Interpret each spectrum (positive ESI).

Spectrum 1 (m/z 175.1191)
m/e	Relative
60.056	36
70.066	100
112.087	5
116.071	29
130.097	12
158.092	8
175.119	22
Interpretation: Tentatively Arginine, NC(N)=NCCCC(N)C(=O)O (C6H14N4O2, [M+H]+). Class: Carboxylic acids and derivatives. CE 27.5.
Ranked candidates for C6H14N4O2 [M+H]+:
- Arginine, NC(N)=NCCCC(N)C(=O)O 70%
- something else 30%
Fragment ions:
- 175.119: C6H15N4O2+ precursor
- 158.092: C6H12N3O2+ (NH3 lost)
- 130.097: C5H12N3O+ (CH3NO lost)
- 116.071: C5H10NO2+ (CH5N3 lost)
- 112.087: C5H10N3+ (CH5NO2 lost)
- 70.066: C4H8N+

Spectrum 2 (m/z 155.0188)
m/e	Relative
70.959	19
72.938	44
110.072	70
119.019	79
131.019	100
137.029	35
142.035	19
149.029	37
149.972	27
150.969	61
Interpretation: Likely magnesium adduct ion: MgC5H7O4+. CE 27.5.

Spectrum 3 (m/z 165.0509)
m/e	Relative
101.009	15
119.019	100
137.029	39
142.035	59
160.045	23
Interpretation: Likely magnesium adduct ion: MgC6H9N2O2+. CE 27.5.

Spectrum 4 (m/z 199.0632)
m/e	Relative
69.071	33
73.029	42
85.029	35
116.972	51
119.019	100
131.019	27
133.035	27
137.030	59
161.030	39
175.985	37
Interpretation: No confident match or formula. CE 27.5.

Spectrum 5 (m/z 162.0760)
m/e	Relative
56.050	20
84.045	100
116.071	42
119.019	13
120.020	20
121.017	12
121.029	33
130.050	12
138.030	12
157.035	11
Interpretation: Tentatively Glutamic acid gamma methyl ester, COC(=O)CCC(N)C(=O)O (C6H11NO4, [M+H]+). CE 27.5.
Ranked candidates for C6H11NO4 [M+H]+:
- Glutamic acid gamma methyl ester, COC(=O)CCC(N)C(=O)O 58%
- 3-aminoadipic acid, NC(CCC(=O)O)CC(=O)O 5%
- COC(=O)CCC(O)C(N)=O (in silico) 3%
- something else 34%
Fragment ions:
- 130.050: C5H8NO3+ (CH4O lost)
- 116.071: C5H10NO2+ (CH2O2 lost)
- 84.045: C4H6NO+ (C2H6O3 lost)
- 56.050: C3H6N+

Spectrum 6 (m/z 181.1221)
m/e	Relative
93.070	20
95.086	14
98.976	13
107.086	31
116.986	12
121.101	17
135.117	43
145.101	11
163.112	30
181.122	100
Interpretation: Likely Dihydroactinidiolide, CC1(C)CCCC2(C)OC(=O)C=C12 (C11H16O2, [M+H]+). CE 27.5.
Ranked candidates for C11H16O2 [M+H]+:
- Dihydroactinidiolide, CC1(C)CCCC2(C)OC(=O)C=C12 82%
- something else 18%
Fragment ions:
- 181.122: C11H17O2+ precursor
- 163.112: C11H15O+ (H2O lost)
- 145.101: C11H13+ (2 H2O lost)
- 135.117: C10H15+ (CH2O2 lost)
- 121.101: C9H13+ (C2H4O2 lost)
- 107.086: C8H11+ (C3H6O2 lost)
- 95.086: C7H11+ (C4H6O2 lost)
- 93.070: C7H9+ (C4H8O2 lost)

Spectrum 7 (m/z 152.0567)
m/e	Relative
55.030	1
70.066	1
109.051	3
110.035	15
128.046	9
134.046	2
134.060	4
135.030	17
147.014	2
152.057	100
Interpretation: Ion formula probably C5H6N5O+. The call may need more than this one scan. CE 27.5.
Fragment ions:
- 152.057: C5H6N5O+ precursor
- 135.030: C5H3N4O+ (NH3 lost)
- 134.046: C5H4N5+ (H2O lost)
- 110.035: C4H4N3O+ (CH2N2 lost)
- 109.051: C4H5N4+ (HNCO lost)
- 55.030: C2H3N2+ (C3H3N3O lost)

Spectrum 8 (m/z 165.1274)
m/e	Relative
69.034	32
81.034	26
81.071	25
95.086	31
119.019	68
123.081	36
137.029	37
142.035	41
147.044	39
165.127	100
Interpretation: Losses from the precursor: C3H6 to 123.081. By mass alone: 123.081 C8H11O+, 95.086 C7H11+, 81.071 C6H9+, 81.034 C5H5O+. CE 27.5.

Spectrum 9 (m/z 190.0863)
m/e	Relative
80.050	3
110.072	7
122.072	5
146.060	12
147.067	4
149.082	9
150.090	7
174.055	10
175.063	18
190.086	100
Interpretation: C11H12NO2+; most likely C11H11NO2 as [M+H]+. No structure assigned. CE 27.5.
Ranked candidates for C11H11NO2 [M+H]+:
- backebergine, COc1cc2ccncc2cc1OC 13%
- something else 87%
Fragment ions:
- 190.086: C11H12NO2+ precursor
- 175.063: C10H9NO2+•
- 174.055: C10H8NO2+ (CH4 lost)
- 147.067: C9H9NO+•
- 146.060: C9H8NO+ (C2H4O lost)
- 80.050: C5H6N+

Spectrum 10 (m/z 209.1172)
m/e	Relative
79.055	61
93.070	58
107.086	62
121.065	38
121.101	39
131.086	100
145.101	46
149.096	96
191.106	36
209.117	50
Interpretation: [M+H-H2O]+ of C12H18O4; a weak lead is 12-hydroxyjasmonic acid, O=C(O)CC1CCC(=O)C1CC=CCCO or something close to it. CE 27.5.
Ranked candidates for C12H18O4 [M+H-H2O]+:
- 12-hydroxyjasmonic acid, O=C(O)CC1CCC(=O)C1CC=CCCO 23%
- 4'-hydroxyjasmonic acid, CC(O)C=CCC1C(=O)CCC1CC(=O)O 6%
- something else 71%
Fragment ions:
- 209.117: C12H17O3+ precursor
- 191.106: C12H15O2+ (H2O lost)
- 149.096: C10H13O+ (C2H4O2 lost)
- 145.101: C11H13+ (CH2O2 + H2O lost)
- 131.086: C10H11+ (C2H6O3 lost)
- 121.101: C9H13+ (C3H4O3 lost)
- 121.065: C8H9O+ (C4H8O2 lost)
- 107.086: C8H11+
- 93.070: C7H9+
- 79.055: C6H7+

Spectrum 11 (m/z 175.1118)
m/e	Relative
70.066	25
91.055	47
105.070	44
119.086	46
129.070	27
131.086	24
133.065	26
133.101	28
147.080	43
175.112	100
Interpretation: Losses from the precursor: C2H4 to 147.080, C2H2O to 133.101, C3H6 to 133.065, C2H6O to 129.070. By mass alone: 147.080 C10H11O+, 133.101 C10H13+, 131.086 C10H11+, 129.070 C10H9+, 119.086 C9H11+, 105.070 C8H9+, 91.055 C7H7+. CE 27.5.

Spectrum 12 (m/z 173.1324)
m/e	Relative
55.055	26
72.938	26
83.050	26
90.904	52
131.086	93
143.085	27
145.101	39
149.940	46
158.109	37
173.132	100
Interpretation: Ion formula probably C13H17+. CE 27.5.
Fragment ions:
- 173.132: C13H17+ precursor
- 158.109: C12H14+•
- 145.101: C11H13+ (C2H4 lost)
- 143.085: C11H11+ (C2H6 lost)
- 131.086: C10H11+ (C3H6 lost)
- 55.055: C4H7+

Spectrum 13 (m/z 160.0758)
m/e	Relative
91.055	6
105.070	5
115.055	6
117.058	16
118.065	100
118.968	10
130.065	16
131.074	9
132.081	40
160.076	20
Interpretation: [M+H]+ of C10H9NO; a weak lead is Indole-3-acetaldehyde, O=CCc1c[nH]c2ccccc12 or something close to it. Class: Indoles and derivatives. CE 27.5.
Ranked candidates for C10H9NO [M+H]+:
- Indole-3-acetaldehyde, O=CCc1c[nH]c2ccccc12 37%
- something else 63%
Fragment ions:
- 160.076: C10H10NO+ precursor
- 132.081: C9H10N+ (CO lost)
- 130.065: C9H8N+ (CH2O lost)
- 118.065: C8H8N+ (C2H2O lost)
- 117.058: C8H7N+•
- 115.055: C9H7+ (CH3NO lost)
- 105.070: C8H9+ (C2HNO lost)
- 91.055: C7H7+ (C3H3NO lost)

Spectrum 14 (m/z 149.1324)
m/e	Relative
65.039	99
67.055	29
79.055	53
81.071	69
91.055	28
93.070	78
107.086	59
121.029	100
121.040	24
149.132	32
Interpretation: Ion formula C11H17+; adduct and structure open. CE 27.5.
Fragment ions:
- 149.132: C11H17+ precursor
- 107.086: C8H11+ (C3H6 lost)
- 93.070: C7H9+ (C4H8 lost)
- 91.055: C7H7+ (C4H10 lost)
- 81.071: C6H9+ (C5H8 lost)
- 79.055: C6H7+ (C5H10 lost)
- 67.055: C5H7+ (C6H10 lost)
- 65.039: C5H5+ (C6H12 lost)

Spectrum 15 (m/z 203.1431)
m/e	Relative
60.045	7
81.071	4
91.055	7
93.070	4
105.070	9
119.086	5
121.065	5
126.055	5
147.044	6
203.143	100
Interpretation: By mass alone: 121.065 C8H9O+, 119.086 C9H11+, 105.070 C8H9+, 93.070 C7H9+, 91.055 C7H7+, 81.071 C6H9+. CE 27.5.

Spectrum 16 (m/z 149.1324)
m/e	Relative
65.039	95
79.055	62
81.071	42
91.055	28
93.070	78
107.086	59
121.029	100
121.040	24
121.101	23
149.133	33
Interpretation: Ion formula C11H17+; adduct and structure open. CE 27.5.
Fragment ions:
- 149.133: C11H17+ precursor
- 121.101: C9H13+ (C2H4 lost)
- 107.086: C8H11+ (C3H6 lost)
- 93.070: C7H9+ (C4H8 lost)
- 91.055: C7H7+ (C4H10 lost)
- 81.071: C6H9+ (C5H8 lost)
- 79.055: C6H7+ (C5H10 lost)
- 65.039: C5H5+ (C6H12 lost)

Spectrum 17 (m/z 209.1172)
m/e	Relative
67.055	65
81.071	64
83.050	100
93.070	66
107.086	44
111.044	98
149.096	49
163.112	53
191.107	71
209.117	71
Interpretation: Losses from the precursor: H2O to 191.107, CH2O2 to 163.112, C2H4O2 to 149.096. By mass alone: 163.112 C11H15O+, 149.096 C10H13O+, 111.044 C6H7O2+, 107.086 C8H11+, 93.070 C7H9+, 83.050 C5H7O+, 81.071 C6H9+. CE 27.5.

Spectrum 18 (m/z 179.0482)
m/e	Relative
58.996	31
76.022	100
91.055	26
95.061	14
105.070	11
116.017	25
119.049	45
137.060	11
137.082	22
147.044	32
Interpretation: Likely Cys-gly, NC(CS)C(=O)NCC(=O)O or a close isomer (C5H10N2O3S, [M+H]+). CE 27.5.
Ranked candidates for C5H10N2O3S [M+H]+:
- Cys-gly, NC(CS)C(=O)NCC(=O)O 79%
- something else 21%
Fragment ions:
- 116.017: C4H6NOS+ (CH5NO2 lost)
- 95.061: C5H7N2+ (H4O3S lost)
- 76.022: C2H6NS+
- 58.996: C2H3S+

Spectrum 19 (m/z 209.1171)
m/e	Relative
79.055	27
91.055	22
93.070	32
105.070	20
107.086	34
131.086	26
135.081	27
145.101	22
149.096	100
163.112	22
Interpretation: [M+H-H2O]+ of C12H18O4; a weak lead is 12-hydroxyjasmonic acid, O=C(O)CC1CCC(=O)C1CC=CCCO or something close to it. CE 27.5.
Ranked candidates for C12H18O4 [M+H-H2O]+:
- 12-hydroxyjasmonic acid, O=C(O)CC1CCC(=O)C1CC=CCCO 22%
- 4'-hydroxyjasmonic acid, CC(O)C=CCC1C(=O)CCC1CC(=O)O 6%
- something else 72%
Fragment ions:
- 163.112: C11H15O+ (CH2O2 lost)
- 149.096: C10H13O+ (C2H4O2 lost)
- 145.101: C11H13+ (CH2O2 + H2O lost)
- 135.081: C9H11O+ (C3H6O2 lost)
- 131.086: C10H11+ (C2H6O3 lost)
- 107.086: C8H11+
- 105.070: C8H9+
- 93.070: C7H9+
- 91.055: C7H7+
- 79.055: C6H7+

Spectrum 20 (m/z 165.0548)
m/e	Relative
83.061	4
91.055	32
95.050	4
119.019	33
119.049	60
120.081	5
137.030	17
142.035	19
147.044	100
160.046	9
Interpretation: Ion formula probably C9H9O3+. The call may need more than this one scan. CE 27.5.
Fragment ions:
- 147.044: C9H7O2+ (H2O lost)
- 119.049: C8H7O+ (CH2O2 lost)
- 95.050: C6H7O+ (C3H2O2 lost)
- 91.055: C7H7+ (C2H2O3 lost)

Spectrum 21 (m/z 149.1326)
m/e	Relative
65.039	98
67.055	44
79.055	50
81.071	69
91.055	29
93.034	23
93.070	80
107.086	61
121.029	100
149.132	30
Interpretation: Ion formula C11H17+; adduct and structure open. CE 27.5.
Fragment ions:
- 149.132: C11H17+ precursor
- 107.086: C8H11+ (C3H6 lost)
- 93.070: C7H9+ (C4H8 lost)
- 91.055: C7H7+ (C4H10 lost)
- 81.071: C6H9+ (C5H8 lost)
- 79.055: C6H7+ (C5H10 lost)
- 67.055: C5H7+ (C6H10 lost)
- 65.039: C5H5+ (C6H12 lost)

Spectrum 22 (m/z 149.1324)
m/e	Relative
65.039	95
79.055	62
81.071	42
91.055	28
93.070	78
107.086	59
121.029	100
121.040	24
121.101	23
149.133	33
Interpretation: Ion formula C11H17+; adduct and structure open. CE 27.5.
Fragment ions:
- 149.133: C11H17+ precursor
- 121.101: C9H13+ (C2H4 lost)
- 107.086: C8H11+ (C3H6 lost)
- 93.070: C7H9+ (C4H8 lost)
- 91.055: C7H7+ (C4H10 lost)
- 81.071: C6H9+ (C5H8 lost)
- 79.055: C6H7+ (C5H10 lost)
- 65.039: C5H5+ (C6H12 lost)

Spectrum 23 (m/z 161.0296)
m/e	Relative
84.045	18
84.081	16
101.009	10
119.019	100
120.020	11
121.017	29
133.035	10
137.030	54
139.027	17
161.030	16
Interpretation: Losses from the precursor: CO to 133.035, C2H2O to 119.019. CE 27.5.

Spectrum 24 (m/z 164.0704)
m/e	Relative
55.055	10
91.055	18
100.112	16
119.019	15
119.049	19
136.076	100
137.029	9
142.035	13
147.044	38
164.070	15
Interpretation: C9H10NO2+; most likely C9H9NO2 as [M+H]+. No structure assigned. CE 27.5.
Ranked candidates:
- 3-amino-5-methyl-3H-1-benzofuran-2-one, Cc1ccc2c(c1)C(N)C(=O)O2 as [M+H]+ 10%
- Tyrosine, NC(Cc1ccc(O)cc1)C(=O)O as [M+H-H2O]+ 5%
- something else 85%
Fragment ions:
- 164.070: C9H10NO2+ precursor
- 147.044: C9H7O2+ (NH3 lost)
- 136.076: C8H10NO+ (CO lost)
- 119.049: C8H7O+ (CH3NO lost)
- 91.055: C7H7+ (C2H3NO2 lost)
- 55.055: C4H7+

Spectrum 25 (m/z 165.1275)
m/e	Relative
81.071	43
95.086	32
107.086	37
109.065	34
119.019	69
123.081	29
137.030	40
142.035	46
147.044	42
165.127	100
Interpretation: Losses from the precursor: C3H6 to 123.081, C4H8 to 109.065. By mass alone: 123.081 C8H11O+, 109.065 C7H9O+, 107.086 C8H11+, 95.086 C7H11+, 81.071 C6H9+. CE 27.5.

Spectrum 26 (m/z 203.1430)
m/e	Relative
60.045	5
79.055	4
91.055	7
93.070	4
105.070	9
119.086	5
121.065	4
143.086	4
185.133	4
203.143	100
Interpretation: Losses from the precursor: H2O to 185.133. By mass alone: 143.086 C11H11+, 121.065 C8H9O+, 119.086 C9H11+, 105.070 C8H9+, 93.070 C7H9+, 91.055 C7H7+, 79.055 C6H7+. CE 27.5.

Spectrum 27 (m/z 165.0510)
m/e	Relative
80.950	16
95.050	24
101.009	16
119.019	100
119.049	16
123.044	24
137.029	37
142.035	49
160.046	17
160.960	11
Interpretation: Likely magnesium adduct ion: MgC6H9N2O2+. CE 27.5.

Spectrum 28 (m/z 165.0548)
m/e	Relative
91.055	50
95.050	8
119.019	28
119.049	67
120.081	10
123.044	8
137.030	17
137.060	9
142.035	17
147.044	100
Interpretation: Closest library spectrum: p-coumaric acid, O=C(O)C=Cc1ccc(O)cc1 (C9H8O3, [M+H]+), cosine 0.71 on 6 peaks; too weak to name it. Candidate ion formulas, none certain: C9H9O3+, score 0.96. If right, neutral C9H8O3, [M+H]+. If C9H9O3+: fragments: 147.044 C9H7O2+, 137.060 C8H9O2+, 123.044 C7H7O2+, 119.049 C8H7O+, 95.050 C6H7O+, 91.055 C7H7+. Losses from the precursor: H2O to 147.044, CH2O2 to 119.049, C2H2O3 to 91.055. CE 27.5.

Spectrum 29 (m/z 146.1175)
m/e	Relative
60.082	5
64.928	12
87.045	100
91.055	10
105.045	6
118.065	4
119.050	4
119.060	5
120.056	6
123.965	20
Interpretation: Likely Acetylcholine, CC(=O)OCC[N+](C)(C)C (C7H16NO2, [M]+). CE 27.5.
Ranked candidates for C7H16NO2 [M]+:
- Acetylcholine, CC(=O)OCC[N+](C)(C)C 71%
- something else 29%
Fragment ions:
- 87.045: C4H7O2+ (C3H9N lost)
- 60.082: C3H10N+ protonated trimethylamine

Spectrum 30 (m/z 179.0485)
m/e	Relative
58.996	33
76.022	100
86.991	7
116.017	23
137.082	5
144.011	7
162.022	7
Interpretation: Likely Cys-gly, NC(CS)C(=O)NCC(=O)O or a close isomer (C5H10N2O3S, [M+H]+). CE 27.5.
Ranked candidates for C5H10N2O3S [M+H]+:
- Cys-gly, NC(CS)C(=O)NCC(=O)O 89%
- something else 11%
Fragment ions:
- 162.022: C5H8NO3S+ (NH3 lost)
- 144.011: C5H6NO2S+ (H2O + NH3 lost)
- 116.017: C4H6NOS+ (CH5NO2 lost)
- 86.991: C3H3OS+ (C2H8N2O2 lost)
- 76.022: C2H6NS+
- 58.996: C2H3S+

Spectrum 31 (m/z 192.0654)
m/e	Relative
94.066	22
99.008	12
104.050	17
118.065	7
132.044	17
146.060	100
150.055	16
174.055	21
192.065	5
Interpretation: C10H10NO3+; most likely C10H9NO3 as [M+H]+. No structure assigned. CE 27.5.
Fragment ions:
- 192.065: C10H10NO3+ precursor
- 174.055: C10H8NO2+ (H2O lost)
- 150.055: C8H8NO2+ (C2H2O lost)
- 146.060: C9H8NO+ (CH2O2 lost)
- 132.044: C8H6NO+ (C2H4O2 lost)
- 118.065: C8H8N+ (C2H2O3 lost)
- 104.050: C7H6N+ (C3H4O3 lost)
- 99.008: C4H3O3+ (C6H7N lost)
- 94.066: C6H8N+ (C4H2O3 lost)

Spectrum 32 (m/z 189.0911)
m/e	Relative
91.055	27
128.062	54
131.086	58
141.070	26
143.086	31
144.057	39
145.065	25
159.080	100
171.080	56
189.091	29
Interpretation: Losses from the precursor: H2O to 171.080, CH2O to 159.080, CH2O2 to 143.086. By mass alone: 159.080 C11H11O+, 145.065 C10H9O+, 143.086 C11H11+, 141.070 C11H9+, 131.086 C10H11+, 91.055 C7H7+. CE 27.5.

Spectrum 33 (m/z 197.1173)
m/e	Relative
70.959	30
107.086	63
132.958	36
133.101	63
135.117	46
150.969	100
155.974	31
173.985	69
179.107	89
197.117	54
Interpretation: Likely Loliolide, CC1(C)CC(O)CC2(C)OC(=O)C=C12 (C11H16O3, [M+H]+). CE 27.5.
Ranked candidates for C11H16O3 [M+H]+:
- Loliolide, CC1(C)CC(O)CC2(C)OC(=O)C=C12 70%
- CC1C2CC(C1CO)C1C(=O)OCC21 5%
- something else 25%
Fragment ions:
- 197.117: C11H17O3+ precursor
- 179.107: C11H15O2+ (H2O lost)
- 135.117: C10H15+ (CH2O3 lost)
- 133.101: C10H13+ (CH2O2 + H2O lost)
- 107.086: C8H11+ (C3H6O3 lost)

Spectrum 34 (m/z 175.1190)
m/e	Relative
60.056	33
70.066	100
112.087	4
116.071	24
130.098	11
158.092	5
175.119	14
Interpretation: Tentatively Arginine, NC(N)=NCCCC(N)C(=O)O (C6H14N4O2, [M+H]+). Class: Carboxylic acids and derivatives. CE 27.5.
Ranked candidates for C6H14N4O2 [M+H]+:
- Arginine, NC(N)=NCCCC(N)C(=O)O 69%
- something else 31%
Fragment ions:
- 175.119: C6H15N4O2+ precursor
- 158.092: C6H12N3O2+ (NH3 lost)
- 130.098: C5H12N3O+ (CH3NO lost)
- 116.071: C5H10NO2+ (CH5N3 lost)
- 112.087: C5H10N3+ (CH5NO2 lost)
- 70.066: C4H8N+

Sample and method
Species named by the depositors: Cucurbita moschata
Acquired on: Q Exactive
Project: Reference metabolome of Cucurbita moschata, several tissues, redundant spectra removed
